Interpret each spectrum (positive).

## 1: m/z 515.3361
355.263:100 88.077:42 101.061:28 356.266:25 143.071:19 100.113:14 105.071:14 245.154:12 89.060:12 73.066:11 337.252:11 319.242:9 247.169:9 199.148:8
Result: Ion C31H47O6+, likely [M+H-2H2O]+ of C31H50O8; structure open. Estimated probability 0.79. Elutes at 787 s.
Structure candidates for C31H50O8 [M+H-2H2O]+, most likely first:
  CC(CCC(=O)O)C1CCC2C3C(O)CC4CC(OC(=O)CCCCCC(=O)O)CCC4(C)C3CC(O)C12C (in silico), p=0.10
  other, p=0.90
Peaks:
  355.263 C24H35O2+
  319.242 C24H31+
  247.169 C16H23O2+
  245.154 C16H21O2+
  199.148 C15H19+
  143.071 C7H11O3+
  105.071 C8H9+
  101.061 C5H9O2+
  73.066 C4H9O+

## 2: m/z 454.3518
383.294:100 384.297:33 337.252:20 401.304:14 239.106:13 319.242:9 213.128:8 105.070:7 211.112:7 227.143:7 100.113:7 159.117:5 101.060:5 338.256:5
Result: Likely CCOC(=O)CCC(C)C1CCC2C3C(O)CC4CC(O)CCC4(C)C3CC(O)C12C or a close isomer (C26H44O5, [M+NH4]+). Estimated probability 0.84. Elutes at 788 s.
Structure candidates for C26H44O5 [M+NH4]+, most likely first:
  CCOC(=O)CCC(C)C1CCC2C3C(O)CC4CC(O)CCC4(C)C3CC(O)C12C, p=0.46
  CCOC(=O)CCC(C)C1CCC2C3C(O)C(O)C4CC(O)CCC4(C)C3CCC12C, p=0.05
  CCC1C(O)C2C(CCC3(C)C2CC(O)C3C(C)CCC(=O)O)C2(C)CCC(O)CC12, p=0.04
  CCC1(O)CC2CC(O)CCC2(C)C2CC(O)C3(C)C(C(C)CCC(=O)O)CCC3C21, p=0.04
  other, p=0.41
Peaks:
  383.294 C26H39O2+ (H9NO3 lost)
  337.252 C24H33O+
  227.143 C16H19O+
  213.128 C15H17O+
  211.112 C15H15O+
  159.117 C12H15+
  105.070 C8H9+
  101.060 C5H9O2+

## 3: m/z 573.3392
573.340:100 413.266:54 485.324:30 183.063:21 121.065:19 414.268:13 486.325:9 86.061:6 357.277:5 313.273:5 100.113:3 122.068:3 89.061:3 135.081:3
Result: Best ion formula, uncertain: C31H50NaO8+. Estimated probability 0.51. Elutes at 787 s.
Structure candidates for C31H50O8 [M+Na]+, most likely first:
  CC(CCC(=O)O)C1CCC2C3C(O)CC4CC(OC(=O)CCCCCC(=O)O)CCC4(C)C3CC(O)C12C (in silico), p=0.08
  CC(=O)OC1OCCCC1OC(=O)CCC(C)C1CCC2C3C(O)CC4CC(O)CCC4(C)C3CC(O)C12C, p=0.04
  other, p=0.88
Peaks:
  573.340 C31H50NaO8+ (precursor)
  485.324 C28H46NaO5+ (C3H4O3 lost)
  413.266 C24H38NaO4+
  357.277 C22H38NaO2+
  313.273 C19H37O3+
  183.063 C7H12NaO4+
  135.081 C9H11O+
  121.065 C8H9O+

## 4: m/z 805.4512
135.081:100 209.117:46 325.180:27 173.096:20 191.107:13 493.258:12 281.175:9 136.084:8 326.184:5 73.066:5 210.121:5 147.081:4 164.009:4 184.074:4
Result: By mass alone: 135.081 C9H11O+, 73.066 C4H9O+. Elutes at 786 s.

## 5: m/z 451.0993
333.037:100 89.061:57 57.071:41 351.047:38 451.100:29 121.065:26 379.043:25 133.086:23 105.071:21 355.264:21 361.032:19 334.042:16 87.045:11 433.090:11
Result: Ion C22H20NaO9+, likely [M+Na]+ of C22H20O9; structure open. Estimated probability 0.77. Elutes at 784 s.
Peaks:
  451.100 C22H20NaO9+ (precursor)
  433.090 C22H18NaO8+ (H2O lost)
  379.043 C18H12NaO8+ (C4H8O lost)
  361.032 C18H10NaO7+ (C4H10O2 lost)
  351.047 C17H12NaO7+
  333.037 C17H10NaO6+
  133.086 C6H13O3+
  121.065 C8H9O+
  105.071 C8H9+
  89.061 C4H9O2+
  87.045 C4H7O2+
  57.071 C4H9+

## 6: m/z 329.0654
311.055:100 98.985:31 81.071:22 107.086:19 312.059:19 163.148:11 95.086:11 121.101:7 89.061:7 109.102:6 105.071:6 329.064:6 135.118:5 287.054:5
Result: Ion C17H13O7+, likely [M+H]+ of C17H12O7; structure open. Elutes at 786 s.

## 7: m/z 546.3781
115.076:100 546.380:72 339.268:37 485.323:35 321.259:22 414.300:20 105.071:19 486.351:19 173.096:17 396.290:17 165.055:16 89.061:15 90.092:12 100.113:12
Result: Best ion formula, uncertain: C32H52NO6+. Estimated probability 0.78. Elutes at 787 s.
Peaks:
  546.380 C32H52NO6+ (precursor)
  414.300 C26H40NO3+
  396.290 C26H38NO2+
  339.268 C24H35O+
  321.259 C24H33+
  173.096 C12H13O+
  165.055 C9H9O3+
  115.076 C6H11O2+
  105.071 C8H9+
  100.113 C6H14N+
  90.092 C4H12NO+

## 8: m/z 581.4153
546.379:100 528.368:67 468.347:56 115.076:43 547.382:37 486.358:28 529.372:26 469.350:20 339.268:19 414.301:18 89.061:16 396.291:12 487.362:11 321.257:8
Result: Ion C32H57N2O7+, likely [M+NH4]+ of C32H53NO7; structure open. Estimated probability 0.82. Elutes at 786 s.
Peaks:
  546.379 C32H52NO6+ (H2O + NH3 lost)
  528.368 C32H50NO5+ (2 H2O + NH3 lost)
  486.358 C30H48NO4+ (C2H9NO3 lost)
  468.347 C30H46NO3+
  115.076 C6H11O2+

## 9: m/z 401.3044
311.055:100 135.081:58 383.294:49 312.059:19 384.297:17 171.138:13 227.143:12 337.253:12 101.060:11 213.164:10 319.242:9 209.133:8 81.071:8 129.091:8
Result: Composition C26H41O3+; not identified further. Elutes at 788 s.

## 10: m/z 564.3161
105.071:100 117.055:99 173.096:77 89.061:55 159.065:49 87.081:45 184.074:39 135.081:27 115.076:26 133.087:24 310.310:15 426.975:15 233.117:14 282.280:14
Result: Tentative formulas, best first: C30H46NO9+, score 0.73. Under C30H46NO9+: fragment formulas: 310.310 C20H40NO+, 282.280 C18H36NO+, 233.117 C14H17O3+, 173.096 C12H13O+, 159.065 C7H11O4+, 135.081 C9H11O+, 133.087 C6H13O3+, 117.055 C5H9O3+, 115.076 C6H11O2+, 105.071 C8H9+, 89.061 C4H9O2+, 87.081 C5H11O+. Elutes at 785 s.

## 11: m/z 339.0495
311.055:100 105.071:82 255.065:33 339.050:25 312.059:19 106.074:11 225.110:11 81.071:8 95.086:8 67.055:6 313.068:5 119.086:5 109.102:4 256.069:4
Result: Mass differences fit CO to 311.055. By mass alone: 105.071 C8H9+, 95.086 C7H11+, 81.071 C6H9+. Elutes at 784 s.

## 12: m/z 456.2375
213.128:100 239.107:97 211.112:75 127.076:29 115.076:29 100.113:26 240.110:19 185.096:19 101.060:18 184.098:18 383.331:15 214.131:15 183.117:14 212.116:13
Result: Best ion formula, uncertain: C26H34NO6+. Estimated probability 0.59. Elutes at 784 s.
Structure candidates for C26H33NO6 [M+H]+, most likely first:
  Erythroskyrin, CC1CC2OC(C=CC=CC=CC=CC=CC(O)=C3C(=O)C(C(C)C)N(C)C3=O)C(O)C2O1, p=0.19
  other, p=0.81
Peaks:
  239.107 C16H15O2+
  213.128 C15H17O+
  211.112 C15H15O+
  185.096 C13H13O+
  184.098 C9H14NO3+
  183.117 C14H15+
  127.076 C7H11O2+
  115.076 C6H11O2+
  101.060 C5H9O2+
  100.113 C6H14N+

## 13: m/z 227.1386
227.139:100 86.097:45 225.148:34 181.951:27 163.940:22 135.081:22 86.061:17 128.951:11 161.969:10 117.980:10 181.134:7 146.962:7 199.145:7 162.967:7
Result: Ion C11H19N2O3+, likely [M+H]+ of C11H18N2O3; structure open. Elutes at 787 s.

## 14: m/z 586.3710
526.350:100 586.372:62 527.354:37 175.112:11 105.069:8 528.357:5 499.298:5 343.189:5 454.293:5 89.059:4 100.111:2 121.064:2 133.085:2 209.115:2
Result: Best ion formula, uncertain: C32H53NNaO7+. This ion alone may not settle the call. Estimated probability 0.84. Elutes at 786 s.
Peaks:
  586.372 C32H53NNaO7+ (precursor)
  526.350 C30H49NNaO5+ (C2H4O2 lost)
  454.293 C26H41NNaO4+
  343.189 C19H28NaO4+
  175.112 C12H15O+

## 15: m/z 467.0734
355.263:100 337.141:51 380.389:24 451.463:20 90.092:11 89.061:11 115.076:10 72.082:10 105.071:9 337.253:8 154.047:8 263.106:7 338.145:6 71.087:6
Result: By mass alone: 115.076 C6H11O2+, 105.071 C8H9+, 90.092 C4H12NO+, 89.061 C4H9O2+. Elutes at 785 s.

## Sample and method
Organism or sample type: Fusarium fujikuroi
Acquired on: Q Exactive
Sample: treatment: conditioned medium of R. solanacearum GMI1000 (ralsolamycin producer); medium: low-nitrogen ICI medium (6 mM NH4NO3); material: culture extract
Title: Fusarium
Keywords: Co-Culture 10% ICI 100% ICI
